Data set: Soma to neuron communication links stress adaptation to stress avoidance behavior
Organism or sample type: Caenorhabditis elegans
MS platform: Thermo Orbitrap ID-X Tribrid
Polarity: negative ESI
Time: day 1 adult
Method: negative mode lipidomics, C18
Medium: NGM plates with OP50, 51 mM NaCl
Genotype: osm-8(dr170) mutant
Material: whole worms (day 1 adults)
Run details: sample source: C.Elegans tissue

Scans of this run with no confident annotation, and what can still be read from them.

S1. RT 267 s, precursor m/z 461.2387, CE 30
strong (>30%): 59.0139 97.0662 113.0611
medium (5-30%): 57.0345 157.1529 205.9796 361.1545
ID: Tentative composition C22H37O10-. The spectrum may be mixed.
Peak assignments: m/z 113.0611 C6H9O2-; m/z 97.0662 C6H9O-; m/z 59.0139 C2H3O2-; m/z 57.0345 C3H5O-

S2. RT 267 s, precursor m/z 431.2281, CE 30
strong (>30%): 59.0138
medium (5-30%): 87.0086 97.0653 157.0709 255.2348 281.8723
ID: Tentative composition C21H35O9-. The spectrum may be mixed.
Peak assignments: m/z 97.0653 C6H9O-; m/z 87.0086 C3H3O3-; m/z 59.0138 C2H3O2-

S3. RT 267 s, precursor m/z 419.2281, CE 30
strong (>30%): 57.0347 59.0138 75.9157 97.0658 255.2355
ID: Tentative composition C20H35O9-. The spectrum may be mixed.
Peak assignments: m/z 97.0658 C6H9O-; m/z 59.0138 C2H3O2-; m/z 57.0347 C3H5O-

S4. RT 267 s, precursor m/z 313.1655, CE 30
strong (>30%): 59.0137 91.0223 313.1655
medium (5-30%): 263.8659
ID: Tentative composition C16H25O6-. A better scan would help confirm this. The spectrum may be mixed.

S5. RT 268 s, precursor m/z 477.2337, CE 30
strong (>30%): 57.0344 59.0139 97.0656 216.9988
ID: Tentative composition C22H37O11-. The spectrum may be mixed.
Peak assignments: m/z 216.9988 C7H5O8-; m/z 97.0656 C6H9O-; m/z 59.0139 C2H3O2-; m/z 57.0344 C3H5O-

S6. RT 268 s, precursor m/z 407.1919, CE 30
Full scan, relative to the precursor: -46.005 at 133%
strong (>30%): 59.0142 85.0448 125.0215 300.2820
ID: Tentative composition C18H31O10-. A better scan would help confirm this. Much of the strong signal is not assigned to this ion.

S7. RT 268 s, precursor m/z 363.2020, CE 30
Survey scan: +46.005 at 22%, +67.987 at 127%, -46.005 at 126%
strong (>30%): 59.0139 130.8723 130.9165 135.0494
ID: Tentative composition C17H31O8-. A better scan would help confirm this. Much of the strong signal is not assigned to this ion.

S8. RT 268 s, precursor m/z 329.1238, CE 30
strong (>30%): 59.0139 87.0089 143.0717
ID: Tentative composition C15H21O8-. A better scan would help confirm this. The spectrum may be mixed.
Peak assignments: m/z 143.0717 C7H11O3-; m/z 87.0089 C3H3O3-; m/z 59.0139 C2H3O2-

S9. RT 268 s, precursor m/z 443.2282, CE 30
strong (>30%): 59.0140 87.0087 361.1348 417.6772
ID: Tentative composition C22H35O9-. This ion alone may not settle the call. The spectrum may be mixed.
Peak assignments: m/z 87.0087 C3H3O3-; m/z 59.0140 C2H3O2-

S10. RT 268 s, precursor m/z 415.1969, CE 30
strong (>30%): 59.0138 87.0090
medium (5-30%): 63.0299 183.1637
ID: Tentative composition C20H31O9-. The spectrum may be mixed.
Peak assignments: m/z 87.0090 C3H3O3-; m/z 59.0138 C2H3O2-

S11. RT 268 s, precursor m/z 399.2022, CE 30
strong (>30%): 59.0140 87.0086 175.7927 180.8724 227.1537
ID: Tentative composition C20H31O8-. The spectrum may be mixed.
Peak assignments: m/z 87.0086 C3H3O3-; m/z 59.0140 C2H3O2-

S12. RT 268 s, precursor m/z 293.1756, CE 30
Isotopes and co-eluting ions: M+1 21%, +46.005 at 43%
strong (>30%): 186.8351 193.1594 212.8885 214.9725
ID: Ion formula C17H25O4-; adduct and structure open. Much of the strong signal is not assigned to this ion.

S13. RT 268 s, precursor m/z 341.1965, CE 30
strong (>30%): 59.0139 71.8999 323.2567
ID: Tentative composition C18H29O6-. The spectrum may be mixed.

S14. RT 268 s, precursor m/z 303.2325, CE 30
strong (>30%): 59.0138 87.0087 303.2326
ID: Ion formula C20H31O2-; adduct and structure open. A better scan would help confirm this. The spectrum may be mixed.
Peak assignments: m/z 303.2326 precursor; m/z 59.0138 C2H3O2-

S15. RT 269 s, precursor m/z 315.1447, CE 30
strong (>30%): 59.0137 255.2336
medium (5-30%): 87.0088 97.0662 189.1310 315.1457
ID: Tentative composition C15H23O7-. A better scan would help confirm this. The spectrum may be mixed.
Peak assignments: m/z 315.1457 precursor; m/z 97.0662 C6H9O-; m/z 87.0088 C3H3O3-; m/z 59.0137 C2H3O2-

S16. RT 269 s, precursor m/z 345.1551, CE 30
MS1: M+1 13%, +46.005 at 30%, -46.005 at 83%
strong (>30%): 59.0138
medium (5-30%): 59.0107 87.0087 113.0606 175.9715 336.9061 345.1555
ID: Ion formula C16H25O8-; adduct and structure open. A better scan would help confirm this.
Peak assignments: m/z 345.1555 precursor; m/z 113.0606 C6H9O2-; m/z 87.0087 C3H3O3-; m/z 59.0138 C2H3O2-

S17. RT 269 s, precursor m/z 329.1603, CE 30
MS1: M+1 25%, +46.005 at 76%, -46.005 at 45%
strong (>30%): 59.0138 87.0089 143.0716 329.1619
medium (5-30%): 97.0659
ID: Tentative composition C16H25O7-. A better scan would help confirm this.
Peak assignments: m/z 329.1619 precursor; m/z 143.0716 C7H11O3-; m/z 97.0659 C6H9O-; m/z 87.0089 C3H3O3-; m/z 59.0138 C2H3O2-

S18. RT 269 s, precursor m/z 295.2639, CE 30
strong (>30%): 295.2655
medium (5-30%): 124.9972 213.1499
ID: Tentative composition C19H35O2-. This ion alone may not settle the call. The spectrum may be mixed.

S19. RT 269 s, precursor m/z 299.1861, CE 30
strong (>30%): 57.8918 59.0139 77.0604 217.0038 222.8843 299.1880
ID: Tentative composition C16H27O5-. A better scan would help confirm this. The spectrum may be mixed.

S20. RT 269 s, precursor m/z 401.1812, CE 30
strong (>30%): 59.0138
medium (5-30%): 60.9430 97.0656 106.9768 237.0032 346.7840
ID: Tentative composition C19H29O9-. The spectrum may be mixed.
Peak assignments: m/z 97.0656 C6H9O-; m/z 59.0138 C2H3O2-

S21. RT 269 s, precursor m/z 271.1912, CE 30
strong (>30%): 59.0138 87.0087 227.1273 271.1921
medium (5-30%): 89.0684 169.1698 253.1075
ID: Ion formula C15H27O4-; adduct and structure open. A better scan would help confirm this. The spectrum may be mixed.

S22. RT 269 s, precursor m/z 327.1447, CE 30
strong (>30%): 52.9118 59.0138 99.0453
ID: Tentative composition C16H23O7-. The spectrum may be mixed.
Peak assignments: m/z 99.0453 C5H7O2-; m/z 59.0138 C2H3O2-

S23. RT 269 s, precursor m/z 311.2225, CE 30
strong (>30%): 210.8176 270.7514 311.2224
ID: Tentative composition C18H31O4-. A better scan would help confirm this. The spectrum may be mixed.

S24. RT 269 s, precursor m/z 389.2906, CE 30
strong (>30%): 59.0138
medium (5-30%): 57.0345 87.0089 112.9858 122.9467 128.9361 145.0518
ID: Tentative composition C21H41O6-. The spectrum may be mixed.
Peak assignments: m/z 87.0089 C3H3O3-; m/z 59.0138 C2H3O2-; m/z 57.0345 C3H5O-

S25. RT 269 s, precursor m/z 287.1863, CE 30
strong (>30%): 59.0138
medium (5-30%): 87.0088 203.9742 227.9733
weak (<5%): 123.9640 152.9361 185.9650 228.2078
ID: Ion formula C15H27O5-; adduct and structure open. A better scan would help confirm this. The spectrum may be mixed.
Peak assignments: m/z 87.0088 C3H3O3-; m/z 59.0138 C2H3O2-

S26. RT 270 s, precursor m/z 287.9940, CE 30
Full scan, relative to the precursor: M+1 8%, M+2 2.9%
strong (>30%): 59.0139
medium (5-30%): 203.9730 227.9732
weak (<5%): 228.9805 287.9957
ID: Neutral losses: C2H4O2 to 227.9732. Candidate ion formulas, none certain: C8H8N3O5P2- 0.68; C6H11NO8PS- 0.32. If right, neutral C8H9N3O5P2, [M-H]-. If C8H8N3O5P2-: peaks explained: 227.9732 C6H4N3O3P2-, 203.9730 C4H4N3O3P2-, 59.0139 C2H3O2-. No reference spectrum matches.

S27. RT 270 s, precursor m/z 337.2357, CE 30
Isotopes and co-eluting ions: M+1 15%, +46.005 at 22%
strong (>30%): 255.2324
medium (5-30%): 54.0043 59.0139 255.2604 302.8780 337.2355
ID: Tentative composition C20H33O4-.
Peak assignments: m/z 337.2355 precursor; m/z 255.2324 C16H31O2- (loss of C4H2O2); m/z 59.0139 C2H3O2-

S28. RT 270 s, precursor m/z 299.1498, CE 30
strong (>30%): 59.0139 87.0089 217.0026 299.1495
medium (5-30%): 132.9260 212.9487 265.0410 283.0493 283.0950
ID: Ion formula C15H23O6-; adduct and structure open. This ion alone may not settle the call. The spectrum may be mixed.

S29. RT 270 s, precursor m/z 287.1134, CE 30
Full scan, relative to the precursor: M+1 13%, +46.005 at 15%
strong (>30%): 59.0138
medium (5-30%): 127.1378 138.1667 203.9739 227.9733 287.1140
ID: Tentative composition C13H19O7-.
Peak assignments: m/z 287.1140 precursor; m/z 59.0138 C2H3O2-

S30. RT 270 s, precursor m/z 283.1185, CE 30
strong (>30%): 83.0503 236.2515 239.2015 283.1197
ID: Tentative composition C14H19O6-. A better scan would help confirm this. The spectrum may be mixed.
